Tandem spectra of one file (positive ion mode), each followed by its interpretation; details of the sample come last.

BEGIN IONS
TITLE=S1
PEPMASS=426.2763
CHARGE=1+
81.0706 31 C6H9+
86.0971 65 C5H12N+
89.0603 32
91.0547 29 C7H7+
93.0706 27 C7H9+
107.0858 32 C8H11+
119.0856 28 C9H11+
121.1017 24 C9H13+
124.9997 37 C2H6O4P+
151.0969 30
184.0734 100 C5H15NO4P+
277.2368 31
390.2648 33
426.2772 65 precursor
END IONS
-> Best ion formula, uncertain: C23H41NO4P+. Confidence 0.53. tR 9.3 min.

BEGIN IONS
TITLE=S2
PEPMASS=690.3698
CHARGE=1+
85.0290 40 C4H5O2+
91.0395 30 C3H7O3+
105.0703 31 C8H9+
119.0858 35 C9H11+
131.0857 43 C10H11+
133.1013 38
145.0496 29 C6H9O4+
145.1012 41
159.1169 38 C12H15+
173.1326 48 C13H17+
215.1795 100 C16H23+
229.1951 47 C17H25+
239.1794 64 C18H23+
257.1899 69
END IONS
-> Best ion formula, uncertain: C33H56NO14+. tR 9.3 min.

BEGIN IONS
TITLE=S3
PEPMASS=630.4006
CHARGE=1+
81.0705 6 C6H9+
91.0548 5 C7H7+
93.0705 6 C7H9+
96.0449 17 C5H6NO+
104.1075 38 C5H14NO+
105.0704 7 C8H9+
107.0861 6 C8H11+
119.0859 6 C9H11+
132.1021 7 C6H14NO2+
145.1015 6
172.0605 18 C7H10NO4+
184.0737 8
598.3741 100 C35H52NO7+ (CH4O lost)
630.4006 16 precursor
END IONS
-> Best ion formula, uncertain: C36H56NO8+. Confidence 0.88. tR 9.3 min.

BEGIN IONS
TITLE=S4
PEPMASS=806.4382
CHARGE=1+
81.0707 8 C6H9+
85.0291 30 C4H5O2+
91.0396 16 C3H7O3+
93.0703 7 C7H9+
95.0863 9 C7H11+
97.0289 18 C5H5O2+
109.1016 12 C8H13+
127.0394 19 C6H7O3+
145.0496 31 C6H9O4+
163.0602 25 C6H11O5+
184.0735 22 C9H12O4+•
211.2059 23 C14H27O+
285.2424 100
303.2529 31
END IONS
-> Ion C35H68NO19+, likely [M+NH4]+ of C35H64O19; structure open. Confidence 0.94. tR 9.3 min.

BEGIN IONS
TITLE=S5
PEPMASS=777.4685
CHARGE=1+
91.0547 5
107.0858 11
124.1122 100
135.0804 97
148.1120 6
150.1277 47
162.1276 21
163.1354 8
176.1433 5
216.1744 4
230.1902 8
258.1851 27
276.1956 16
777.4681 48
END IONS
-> Small ions: 124.1122 C8H14N+, 107.0858 C8H11+. Formula: undetermined. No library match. tR 9.4 min.

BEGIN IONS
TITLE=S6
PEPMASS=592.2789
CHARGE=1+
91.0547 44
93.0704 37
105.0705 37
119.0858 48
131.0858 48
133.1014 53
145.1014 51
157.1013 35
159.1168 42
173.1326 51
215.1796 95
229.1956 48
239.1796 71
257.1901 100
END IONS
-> Small ions: 173.1326 C13H17+, 157.1013 C12H13+, 131.0858 C10H11+, 119.0858 C9H11+, 105.0705 C8H9+, 93.0704 C7H9+, 91.0547 C7H7+. Formula: undetermined. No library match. tR 9.4 min.

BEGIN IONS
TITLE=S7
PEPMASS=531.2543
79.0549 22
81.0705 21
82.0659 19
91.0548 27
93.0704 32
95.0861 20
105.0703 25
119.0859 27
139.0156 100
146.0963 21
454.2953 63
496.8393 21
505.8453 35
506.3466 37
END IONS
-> Small ions: 119.0859 C9H11+, 105.0703 C8H9+, 95.0861 C7H11+, 93.0704 C7H9+, 91.0548 C7H7+, 82.0659 C5H8N+, 81.0705 C6H9+, 79.0549 C6H7+. Formula: undetermined. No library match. tR 9.4 min.

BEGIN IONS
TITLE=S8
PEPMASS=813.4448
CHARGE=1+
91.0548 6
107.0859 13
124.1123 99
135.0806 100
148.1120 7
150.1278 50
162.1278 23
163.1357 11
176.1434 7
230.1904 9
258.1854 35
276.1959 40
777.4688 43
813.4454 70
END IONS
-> Small ions: 162.1278 C11H16N+, 150.1278 C10H16N+, 135.0806 C9H11O+, 124.1123 C8H14N+, 107.0859 C8H11+, 91.0548 C7H7+. Formula: undetermined. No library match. tR 9.4 min.

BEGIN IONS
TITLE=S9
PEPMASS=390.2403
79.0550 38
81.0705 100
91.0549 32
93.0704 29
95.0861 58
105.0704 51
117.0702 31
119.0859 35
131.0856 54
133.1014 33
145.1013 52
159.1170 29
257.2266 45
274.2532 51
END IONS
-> Small ions: 159.1170 C12H15+, 131.0856 C10H11+, 119.0859 C9H11+, 117.0702 C9H9+, 105.0704 C8H9+, 95.0861 C7H11+, 93.0704 C7H9+, 91.0549 C7H7+, 81.0705 C6H9+, 79.0550 C6H7+. Formula: undetermined. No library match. tR 9.4 min.

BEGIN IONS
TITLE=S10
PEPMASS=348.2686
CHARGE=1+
91.0549 8 C7H7+
107.0859 6 C8H11+
131.0861 6 C10H11+
145.1015 7
183.1168 7 C14H15+ (C11H19N lost)
200.1436 7 C14H18N+ (C11H16 lost)
249.1482 17
267.1740 7
271.1699 10
285.1852 11
313.1798 15
330.2423 10
331.1906 16
348.2684 100 precursor
END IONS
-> Best ion formula, uncertain: C25H34N+. This ion alone may not settle the call. Confidence 0.65. tR 9.4 min.

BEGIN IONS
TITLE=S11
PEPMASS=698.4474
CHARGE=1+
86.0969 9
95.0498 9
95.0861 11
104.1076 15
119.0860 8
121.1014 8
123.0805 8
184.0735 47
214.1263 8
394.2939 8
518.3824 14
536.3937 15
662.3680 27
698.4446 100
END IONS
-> Small ions: 123.0805 C8H11O+, 121.1014 C9H13+, 119.0860 C9H11+, 104.1076 C5H14NO+, 95.0861 C7H11+, 95.0498 C6H7O+, 86.0969 C5H12N+. Formula: undetermined. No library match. tR 9.4 min.

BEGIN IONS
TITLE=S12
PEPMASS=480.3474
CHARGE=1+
81.0705 5 C6H9+
93.0705 4 C7H9+
95.0860 6 C7H11+
107.0860 5 C8H11+
119.0859 4 C9H11+
121.1017 4 C9H13+
151.0755 21 C9H11O2+
177.0915 8 C11H13O2+
184.0735 20
214.1597 4 C15H20N+
229.1827 8
276.9713 5
436.3576 100 C30H46NO+ (CO2 lost)
480.3504 30 precursor
END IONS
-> Best ion formula, uncertain: C31H46NO3+. Confidence 0.67. tR 9.4 min.
Possible structures for C31H45NO3 [M+H]+ (probability): CC1(C)CCC2(C(=O)O)CCC3(C)C(=CCC4C5(C)Cc6cnoc6C(C)(C)C5CCC43C)C2C1 0.27 | CC1CCC2(C(=O)O)CCC3(C)C(=CCC4C5(C)Cc6cnoc6C(C)(C)C5CCC43C)C2C1C 0.14 | other 0.59

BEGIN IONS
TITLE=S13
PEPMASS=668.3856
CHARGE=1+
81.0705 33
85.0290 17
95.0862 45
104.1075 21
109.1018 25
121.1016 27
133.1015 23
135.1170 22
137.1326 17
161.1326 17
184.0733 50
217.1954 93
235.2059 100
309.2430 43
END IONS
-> Small ions: 161.1326 C12H17+, 137.1326 C10H17+, 135.1170 C10H15+, 121.1016 C9H13+, 109.1018 C8H13+, 104.1075 C5H14NO+, 95.0862 C7H11+, 85.0290 C4H5O2+, 81.0705 C6H9+. Formula: undetermined. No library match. tR 9.4 min.

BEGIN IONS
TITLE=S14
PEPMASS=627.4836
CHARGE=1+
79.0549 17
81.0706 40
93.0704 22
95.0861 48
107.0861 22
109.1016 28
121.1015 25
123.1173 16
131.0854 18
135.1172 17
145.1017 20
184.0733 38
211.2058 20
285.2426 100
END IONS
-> Small ions: 135.1172 C10H15+, 123.1173 C9H15+, 121.1015 C9H13+, 109.1016 C8H13+, 107.0861 C8H11+, 95.0861 C7H11+, 93.0704 C7H9+, 81.0706 C6H9+, 79.0549 C6H7+. Formula candidates: C37H63N4O4+ (96% of fragment height). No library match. tR 9.5 min.

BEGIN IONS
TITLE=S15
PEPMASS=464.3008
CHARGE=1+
95.0860 31 C7H11+
107.0859 33 C8H11+
109.1016 88 C8H13+
115.0758 29 C6H11O2+
121.1016 38 C9H13+
135.1168 34 C10H15+
143.0704 47 C7H11O3+
145.1014 29
149.0599 26 C9H9O2+
273.1849 29
337.1564 42
365.1511 100
369.1822 78
397.1777 61
END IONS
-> Ion formula C26H42NO6+; adduct and structure open. A better scan would help confirm this. Confidence 0.97. tR 9.5 min.

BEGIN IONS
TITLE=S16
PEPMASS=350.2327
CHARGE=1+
81.0707 34 C6H9+
93.0704 31 C7H9+
95.0861 32 C7H11+
107.0862 36 C8H11+
119.0859 33 C9H11+
145.1012 33
249.1487 88 C15H21O3+ (C5H11NO lost)
287.1643 29 C18H23O3+ (C2H9NO lost)
287.2007 35 C19H27O2+ (CH5NO2 lost)
295.1542 29
297.1849 34
315.1948 100
333.1690 35
333.2064 80 C20H29O4+ (NH3 lost)
END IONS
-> Ion C20H32NO4+, likely [M+NH4]+ of C20H28O4; structure open. Confidence 0.96. tR 9.5 min.

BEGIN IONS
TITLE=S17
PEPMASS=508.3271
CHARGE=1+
86.0970 4 C5H12N+
104.1074 100 C5H14NO+
132.1020 20 C6H14NO2+
508.3272 67 precursor
END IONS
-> [M+H]+ of C28H45NO7; probably CCC=CCC=CCC=CCC=CCC=CCC(=O)OCC(O)COC(OCC[N+](C)(C)C)C(=O)[O-] or a near isomer. Confidence 0.71. tR 9.5 min.
Possible structures for C28H45NO7 [M+H]+ (probability): CCC=CCC=CCC=CCC=CCC=CCC(=O)OCC(O)COC(OCC[N+](C)(C)C)C(=O)[O-] 0.71 | other 0.29

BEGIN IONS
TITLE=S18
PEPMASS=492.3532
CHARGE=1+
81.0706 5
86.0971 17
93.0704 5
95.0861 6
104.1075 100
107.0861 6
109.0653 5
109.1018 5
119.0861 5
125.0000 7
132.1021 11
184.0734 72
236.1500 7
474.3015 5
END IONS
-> Small ions: 132.1021 C6H14NO2+, 109.1018 C8H13+, 109.0653 C7H9O+, 107.0861 C8H11+, 104.1075 C5H14NO+, 95.0861 C7H11+, 93.0704 C7H9+, 86.0971 C5H12N+, 81.0706 C6H9+. Formula: undetermined. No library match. tR 9.6 min.

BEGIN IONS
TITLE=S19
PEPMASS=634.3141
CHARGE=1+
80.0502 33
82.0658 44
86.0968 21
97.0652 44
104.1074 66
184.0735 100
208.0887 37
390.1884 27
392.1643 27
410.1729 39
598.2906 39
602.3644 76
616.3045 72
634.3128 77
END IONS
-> Mass differences fit H2O to 616.3045. Small ions: 104.1074 C5H14NO+, 97.0652 C6H9O+, 86.0968 C5H12N+, 82.0658 C5H8N+, 80.0502 C5H6N+. Formula: undetermined. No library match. tR 9.6 min.

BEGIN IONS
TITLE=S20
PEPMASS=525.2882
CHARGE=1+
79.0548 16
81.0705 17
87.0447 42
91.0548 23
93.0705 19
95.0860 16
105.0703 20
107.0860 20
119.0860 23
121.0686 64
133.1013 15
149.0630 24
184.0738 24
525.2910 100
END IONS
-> Formula candidates: C28H45O7S+ (90% of fragment height). Assuming C28H45O7S+: peaks explained: 149.0630 C6H13O2S+, 121.0686 C5H13OS+, 119.0860 C9H11+, 107.0860 C8H11+, 105.0703 C8H9+, 95.0860 C7H11+, 93.0705 C7H9+, 91.0548 C7H7+, 87.0447 C4H7O2+, 81.0705 C6H9+, 79.0548 C6H7+. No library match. tR 9.6 min.

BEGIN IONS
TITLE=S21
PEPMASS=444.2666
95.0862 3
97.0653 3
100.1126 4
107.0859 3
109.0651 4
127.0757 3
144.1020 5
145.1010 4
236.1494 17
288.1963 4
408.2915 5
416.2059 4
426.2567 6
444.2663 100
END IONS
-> Mass differences fit H2O to 426.2567, HCl to 408.2915. Small ions: 144.1020 C7H14NO2+, 127.0757 C7H11O2+, 109.0651 C7H9O+, 107.0859 C8H11+, 100.1126 C6H14N+, 97.0653 C6H9O+, 95.0862 C7H11+. Formula: undetermined. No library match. tR 9.6 min.

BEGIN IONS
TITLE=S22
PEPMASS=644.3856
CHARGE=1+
81.0706 8 C6H9+
85.0290 11 C4H5O2+
85.1018 5 C6H13+
91.0396 8 C3H7O3+
95.0861 13 C7H11+
97.0289 7 C5H5O2+
109.1016 8 C8H13+
123.1172 5 C9H15+
145.0496 7 C6H9O4+
163.0604 5 C6H11O5+
184.0733 5
211.2058 20 C14H27O+
285.2426 100 C17H33O3+
303.2531 26 C17H35O4+
END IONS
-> Best ion formula, uncertain: C29H58NO14+. tR 9.6 min.

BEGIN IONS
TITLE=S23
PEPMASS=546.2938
81.0704 22 C6H9+
83.0860 10 C6H11+
95.0862 27 C7H11+
97.1016 13 C7H13+
104.1075 35
107.0862 10 C8H11+
109.1017 19 C8H13+
123.1171 11 C9H15+
156.1020 21 C8H14NO2+
211.2059 25 C14H27O+
285.2426 100 C17H33O3+
303.2531 12
510.3584 18
546.3007 11 precursor
END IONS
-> Ion formula C23H48NO11S+; adduct and structure open. Likely class: Glycerolipids. A better scan would help confirm this. Confidence 0.94. tR 9.6 min.

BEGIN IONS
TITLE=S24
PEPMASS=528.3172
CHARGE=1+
91.0548 38 C7H7+
93.0704 40 C7H9+
105.0704 46 C8H9+
119.0858 46 C9H11+
121.1015 35 C9H13+
131.0856 46 C10H11+
133.1013 53
145.1012 47
159.1170 43 C12H15+
173.1326 51 C13H17+
215.1796 100 C16H23+
229.1952 35 C17H25+
239.1797 52 C18H23+
257.1899 44
END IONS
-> Best ion formula, uncertain: C27H46NO9+. Confidence 0.60. tR 9.7 min.

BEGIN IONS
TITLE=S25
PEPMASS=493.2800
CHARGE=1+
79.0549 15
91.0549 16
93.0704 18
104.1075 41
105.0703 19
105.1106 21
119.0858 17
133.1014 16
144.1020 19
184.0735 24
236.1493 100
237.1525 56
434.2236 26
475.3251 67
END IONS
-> Ion formula C27H41O8+; adduct and structure open. A better scan would help confirm this. Some main peaks are unassigned, so the spectrum may be mixed. tR 9.7 min.

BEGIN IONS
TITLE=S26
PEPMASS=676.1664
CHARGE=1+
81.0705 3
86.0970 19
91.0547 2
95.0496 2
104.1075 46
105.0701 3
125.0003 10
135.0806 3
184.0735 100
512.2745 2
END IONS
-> Small ions: 104.1075 C5H14NO+, 86.0970 C5H12N+. Formula candidates: C34H30NO14+ (87% of fragment height). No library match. tR 9.7 min.

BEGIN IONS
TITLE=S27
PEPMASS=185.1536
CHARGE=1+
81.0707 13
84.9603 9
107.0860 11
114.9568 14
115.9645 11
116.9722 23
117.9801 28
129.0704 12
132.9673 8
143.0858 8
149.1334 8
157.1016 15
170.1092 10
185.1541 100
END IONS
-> Ion C11H21O2+, likely [M+H]+ of C11H20O2; structure open. tR 9.7 min.

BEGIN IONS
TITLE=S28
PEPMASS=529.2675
91.0546 54 C7H7+
93.0703 51 C7H9+
95.0859 49 C7H11+
105.0701 59 C8H9+
119.0856 63 C9H11+
131.0855 67 C10H11+
133.1011 58
145.1010 61
159.1167 50 C12H15+
173.1323 55 C13H17+
215.1791 74
216.1825 100
240.1825 63
258.1930 52
END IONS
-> Ion formula C23H45O11S+; adduct and structure open. This ion alone may not settle the call. Confidence 0.97. tR 9.7 min.

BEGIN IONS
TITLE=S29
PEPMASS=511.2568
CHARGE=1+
81.0705 55 C6H9+
91.0548 57 C7H7+
93.0705 59 C7H9+
95.0861 56 C7H11+
105.0703 65 C8H9+
119.0858 64 C9H11+
131.0858 78 C10H11+
133.1013 60
145.1013 75
159.1170 60 C12H15+
173.1327 61 C13H17+
215.1795 100 C16H23+
239.1796 58 C18H23+
257.1902 49 C18H25O+
END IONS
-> Best ion formula, uncertain: C23H43O10S+. This ion alone may not settle the call. Confidence 0.64. tR 9.7 min.

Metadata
Source given for the study: environmental samples
MS platform: Q Exactive
Preparation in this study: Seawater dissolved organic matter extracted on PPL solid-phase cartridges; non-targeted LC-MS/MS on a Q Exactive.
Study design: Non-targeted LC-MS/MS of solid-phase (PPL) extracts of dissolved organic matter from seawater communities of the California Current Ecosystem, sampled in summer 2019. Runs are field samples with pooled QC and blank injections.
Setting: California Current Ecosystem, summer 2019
Extract: PPL solid-phase extraction
Material: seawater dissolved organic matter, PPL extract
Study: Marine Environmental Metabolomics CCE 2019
